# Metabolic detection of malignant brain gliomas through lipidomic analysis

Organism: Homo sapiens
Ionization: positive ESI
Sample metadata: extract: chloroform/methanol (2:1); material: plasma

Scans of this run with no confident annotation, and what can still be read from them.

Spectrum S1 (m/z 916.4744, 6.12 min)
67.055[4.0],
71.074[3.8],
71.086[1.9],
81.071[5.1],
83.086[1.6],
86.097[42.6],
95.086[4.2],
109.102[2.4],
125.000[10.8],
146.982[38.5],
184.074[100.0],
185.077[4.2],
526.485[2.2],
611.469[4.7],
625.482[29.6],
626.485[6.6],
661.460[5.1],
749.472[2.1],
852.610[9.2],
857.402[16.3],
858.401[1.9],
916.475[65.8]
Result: Neutral losses: C3H9N to 857.402. By mass alone: 86.097 C5H12N+, 81.071 C6H9+. No formula scored well. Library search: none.

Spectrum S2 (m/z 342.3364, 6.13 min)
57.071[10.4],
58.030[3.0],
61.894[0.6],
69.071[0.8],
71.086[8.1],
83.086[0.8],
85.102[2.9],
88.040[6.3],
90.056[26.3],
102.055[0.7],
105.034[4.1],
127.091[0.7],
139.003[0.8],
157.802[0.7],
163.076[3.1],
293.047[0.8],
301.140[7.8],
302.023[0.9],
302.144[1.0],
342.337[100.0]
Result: Ion C21H44NO2+, likely [M+H]+ of C21H43NO2; structure open.
Fragment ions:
57.071 = C4H9+
58.030 = C2H4NO+
71.086 = C5H11+
85.102 = C6H13+
88.040 = C3H6NO2+
90.056 = C3H8NO2+
342.337 = C21H44NO2+ (precursor)

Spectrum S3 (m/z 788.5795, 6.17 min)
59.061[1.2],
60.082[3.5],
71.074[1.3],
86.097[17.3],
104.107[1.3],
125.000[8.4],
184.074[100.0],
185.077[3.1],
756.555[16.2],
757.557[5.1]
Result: Best ion formula, uncertain: C43H83NO9P+.
Fragment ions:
86.097 = C5H12N+
125.000 = C2H6O4P+
756.555 = C42H79NO8P+ loss of CH4O

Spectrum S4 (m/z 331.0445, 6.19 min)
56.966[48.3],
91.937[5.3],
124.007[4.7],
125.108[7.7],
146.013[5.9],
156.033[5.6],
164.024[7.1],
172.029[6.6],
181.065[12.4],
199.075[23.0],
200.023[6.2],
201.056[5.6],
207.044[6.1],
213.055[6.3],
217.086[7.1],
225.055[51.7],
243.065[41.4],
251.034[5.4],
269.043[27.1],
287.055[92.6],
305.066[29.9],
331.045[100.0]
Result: Neutral losses: CO2 to 287.055. By mass alone: 125.108 C7H13N2+. No formula scored well. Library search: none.

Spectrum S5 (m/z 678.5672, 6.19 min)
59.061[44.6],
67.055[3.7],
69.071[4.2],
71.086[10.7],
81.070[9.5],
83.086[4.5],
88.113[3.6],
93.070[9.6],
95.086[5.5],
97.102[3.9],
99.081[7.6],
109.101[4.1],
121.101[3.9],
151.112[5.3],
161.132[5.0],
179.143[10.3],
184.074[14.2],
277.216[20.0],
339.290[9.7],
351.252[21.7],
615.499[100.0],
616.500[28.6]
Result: Best ion formula, uncertain: C41H76NO6+.
Fragment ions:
69.071 = C5H9+
71.086 = C5H11+
81.070 = C6H9+
83.086 = C6H11+
93.070 = C7H9+
95.086 = C7H11+
99.081 = C6H11O+
109.101 = C8H13+
151.112 = C10H15O+
161.132 = C12H17+
179.143 = C12H19O+
277.216 = C18H29O2+
339.290 = C21H39O3+
615.499 = C39H67O5+ loss of C2H9NO

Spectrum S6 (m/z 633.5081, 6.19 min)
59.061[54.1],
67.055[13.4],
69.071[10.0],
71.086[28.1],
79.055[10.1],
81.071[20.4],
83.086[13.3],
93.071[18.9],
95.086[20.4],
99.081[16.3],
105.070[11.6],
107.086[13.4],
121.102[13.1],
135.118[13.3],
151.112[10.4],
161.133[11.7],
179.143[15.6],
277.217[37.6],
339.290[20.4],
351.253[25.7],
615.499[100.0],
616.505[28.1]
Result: Best ion formula, uncertain: C39H69O6+.
Fragment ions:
67.055 = C5H7+
69.071 = C5H9+
71.086 = C5H11+
79.055 = C6H7+
81.071 = C6H9+
83.086 = C6H11+
93.071 = C7H9+
95.086 = C7H11+
99.081 = C6H11O+
105.070 = C8H9+
107.086 = C8H11+
121.102 = C9H13+
135.118 = C10H15+
151.112 = C10H15O+
161.133 = C12H17+
179.143 = C12H19O+
277.217 = C18H29O2+
339.290 = C21H39O3+
351.253 = C21H35O4+
615.499 = C39H67O5+ loss of H2O

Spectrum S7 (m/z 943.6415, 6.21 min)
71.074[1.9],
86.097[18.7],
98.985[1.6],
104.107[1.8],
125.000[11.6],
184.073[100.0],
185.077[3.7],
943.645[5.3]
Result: Best ion formula, uncertain: C50H92N2O12P+.
Fragment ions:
86.097 = C5H12N+
125.000 = C2H6O4P+
943.645 = C50H92N2O12P+ (precursor)

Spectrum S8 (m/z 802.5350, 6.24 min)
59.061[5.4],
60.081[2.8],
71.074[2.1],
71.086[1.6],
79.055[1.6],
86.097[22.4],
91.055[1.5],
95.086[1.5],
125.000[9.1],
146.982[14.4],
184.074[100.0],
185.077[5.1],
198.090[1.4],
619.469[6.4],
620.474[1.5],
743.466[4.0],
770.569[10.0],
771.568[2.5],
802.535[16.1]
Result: Best ion formula, uncertain: C44H78NNaO8P+. Class: Glycerophospholipids.
Fragment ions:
86.097 = C5H12N+
146.982 = C2H5NaO4P+
802.535 = C44H78NNaO8P+ (precursor)

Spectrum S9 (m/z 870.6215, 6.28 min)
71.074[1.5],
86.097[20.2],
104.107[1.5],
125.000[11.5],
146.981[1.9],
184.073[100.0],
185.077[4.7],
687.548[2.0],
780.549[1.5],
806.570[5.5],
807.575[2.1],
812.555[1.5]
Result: Probably PC 40:4;O2, C48H88NO10P, as [M+H]+.
Fragment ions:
86.097 = C5H12N+
125.000 = C2H6O4P+
806.570 = C46H81NO8P+ loss of C2H8O2

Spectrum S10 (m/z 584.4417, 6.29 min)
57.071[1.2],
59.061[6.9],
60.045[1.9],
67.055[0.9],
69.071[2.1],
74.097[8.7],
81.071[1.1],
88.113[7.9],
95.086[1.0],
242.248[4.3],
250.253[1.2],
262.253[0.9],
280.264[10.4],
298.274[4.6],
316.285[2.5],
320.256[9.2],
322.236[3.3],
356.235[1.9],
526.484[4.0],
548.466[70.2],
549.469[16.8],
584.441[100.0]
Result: Neutral losses: HCl to 548.466. By mass alone: 88.113 C5H14N+, 74.097 C4H12N+, 59.061 C2H7N2+. No formula scored well. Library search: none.

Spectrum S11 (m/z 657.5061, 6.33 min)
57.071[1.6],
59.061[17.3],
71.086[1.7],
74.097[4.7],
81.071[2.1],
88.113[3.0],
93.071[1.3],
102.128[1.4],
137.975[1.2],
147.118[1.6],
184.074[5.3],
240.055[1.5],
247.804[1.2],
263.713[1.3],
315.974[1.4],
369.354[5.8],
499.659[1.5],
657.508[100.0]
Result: By mass alone: 147.118 C11H15+, 102.128 C6H16N+, 93.071 C7H9+, 88.113 C5H14N+, 81.071 C6H9+, 74.097 C4H12N+, 71.086 C5H11+, 59.061 C2H7N2+, 57.071 C4H9+. No formula scored well. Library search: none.

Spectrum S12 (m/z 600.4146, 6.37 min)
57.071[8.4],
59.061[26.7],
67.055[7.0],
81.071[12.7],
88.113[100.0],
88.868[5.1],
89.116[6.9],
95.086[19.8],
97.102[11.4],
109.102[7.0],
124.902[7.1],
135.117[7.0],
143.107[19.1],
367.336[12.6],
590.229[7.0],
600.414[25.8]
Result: By mass alone: 135.117 C10H15+, 109.102 C8H13+, 97.102 C7H13+, 95.086 C7H11+, 88.113 C5H14N+, 81.071 C6H9+, 67.055 C5H7+, 59.061 C2H7N2+, 57.071 C4H9+. No formula scored well. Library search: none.

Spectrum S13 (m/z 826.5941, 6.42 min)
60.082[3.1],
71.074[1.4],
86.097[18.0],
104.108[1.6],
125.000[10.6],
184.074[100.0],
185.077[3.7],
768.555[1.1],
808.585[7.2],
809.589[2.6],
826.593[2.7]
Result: Ion C46H85NO9P+, likely [M+H]+ of C46H84NO9P; structure open. Class: Glycerophospholipids.
Fragment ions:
86.097 = C5H12N+
125.000 = C2H6O4P+
808.585 = C46H83NO8P+ loss of H2O
826.593 = C46H85NO9P+ (precursor)

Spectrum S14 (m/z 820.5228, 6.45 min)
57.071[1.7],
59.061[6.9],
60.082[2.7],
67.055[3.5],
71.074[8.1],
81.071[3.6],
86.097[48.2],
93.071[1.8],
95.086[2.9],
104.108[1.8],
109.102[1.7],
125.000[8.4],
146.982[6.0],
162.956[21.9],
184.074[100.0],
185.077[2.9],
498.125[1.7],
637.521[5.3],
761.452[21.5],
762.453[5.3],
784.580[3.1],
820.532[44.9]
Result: Neutral losses: C3H9N to 761.452. By mass alone: 86.097 C5H12N+, 59.061 C2H7N2+. No formula scored well. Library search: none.

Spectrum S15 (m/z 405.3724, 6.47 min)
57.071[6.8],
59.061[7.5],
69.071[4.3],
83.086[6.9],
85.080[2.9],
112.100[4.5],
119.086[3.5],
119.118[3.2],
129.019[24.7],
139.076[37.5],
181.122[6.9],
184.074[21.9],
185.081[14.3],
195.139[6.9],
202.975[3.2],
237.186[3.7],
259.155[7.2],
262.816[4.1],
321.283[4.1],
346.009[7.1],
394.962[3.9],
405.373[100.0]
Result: By mass alone: 119.118 C5H15N2O+, 119.086 C9H11+, 83.086 C6H11+, 69.071 C5H9+, 59.061 C2H7N2+, 57.071 C4H9+. No formula scored well. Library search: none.
